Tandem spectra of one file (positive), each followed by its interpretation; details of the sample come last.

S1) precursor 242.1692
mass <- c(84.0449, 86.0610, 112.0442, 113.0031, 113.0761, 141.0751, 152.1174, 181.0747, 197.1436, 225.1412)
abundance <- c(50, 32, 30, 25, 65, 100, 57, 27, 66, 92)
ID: Losses from the precursor: NH3 to 225.1412. Retention time: 0.6 min.

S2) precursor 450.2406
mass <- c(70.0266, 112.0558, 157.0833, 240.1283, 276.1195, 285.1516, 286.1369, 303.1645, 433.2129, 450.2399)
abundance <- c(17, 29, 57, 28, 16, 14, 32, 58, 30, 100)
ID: Losses from the precursor: NH3 to 433.2129. Retention time: 0.6 min.

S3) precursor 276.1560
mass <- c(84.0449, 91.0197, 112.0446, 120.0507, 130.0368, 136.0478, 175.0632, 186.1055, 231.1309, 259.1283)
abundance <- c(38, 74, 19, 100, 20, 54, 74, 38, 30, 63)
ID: Losses from the precursor: NH3 to 259.1283. Small ions: 84.0449 C4H6NO+. Retention time: 0.6 min.

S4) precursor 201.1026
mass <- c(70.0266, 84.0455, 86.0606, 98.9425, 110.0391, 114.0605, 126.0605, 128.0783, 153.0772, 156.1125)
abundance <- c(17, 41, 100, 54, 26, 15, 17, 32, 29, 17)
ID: Losses from the precursor: C3H9NO2 to 110.0391. Retention time: 0.6 min.

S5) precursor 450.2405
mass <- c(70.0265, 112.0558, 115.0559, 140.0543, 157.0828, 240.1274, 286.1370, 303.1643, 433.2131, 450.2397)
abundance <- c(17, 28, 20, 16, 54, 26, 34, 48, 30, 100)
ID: Losses from the precursor: NH3 to 433.2131. Retention time: 0.6 min.

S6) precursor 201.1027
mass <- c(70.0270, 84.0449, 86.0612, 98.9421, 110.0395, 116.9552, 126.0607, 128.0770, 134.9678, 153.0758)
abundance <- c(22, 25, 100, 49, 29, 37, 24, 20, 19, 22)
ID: Losses from the precursor: C3H9NO2 to 110.0395. Retention time: 0.6 min.

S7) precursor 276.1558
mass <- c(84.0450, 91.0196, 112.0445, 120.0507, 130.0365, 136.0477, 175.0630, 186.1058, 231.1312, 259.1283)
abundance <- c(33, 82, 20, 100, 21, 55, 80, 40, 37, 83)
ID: Losses from the precursor: NH3 to 259.1283. Retention time: 0.6 min.

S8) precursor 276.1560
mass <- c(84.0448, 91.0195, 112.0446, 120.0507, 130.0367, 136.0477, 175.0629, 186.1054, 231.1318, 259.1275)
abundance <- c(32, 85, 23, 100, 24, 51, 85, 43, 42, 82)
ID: Small ions: 84.0448 C4H6NO+. Retention time: 0.6 min.

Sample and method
Species: Bacillus sp.
MS platform: impact HD
Preparation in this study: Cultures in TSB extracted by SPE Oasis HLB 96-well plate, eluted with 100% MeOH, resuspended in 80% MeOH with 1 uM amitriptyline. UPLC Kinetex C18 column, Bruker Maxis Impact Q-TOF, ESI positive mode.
Run details: extract: SPE HLB, 100% MeOH elution; material: culture extract of skin isolate; setting: human skin isolate; medium: TSB
Project: Human Skin Microbiome Isolates
Keywords: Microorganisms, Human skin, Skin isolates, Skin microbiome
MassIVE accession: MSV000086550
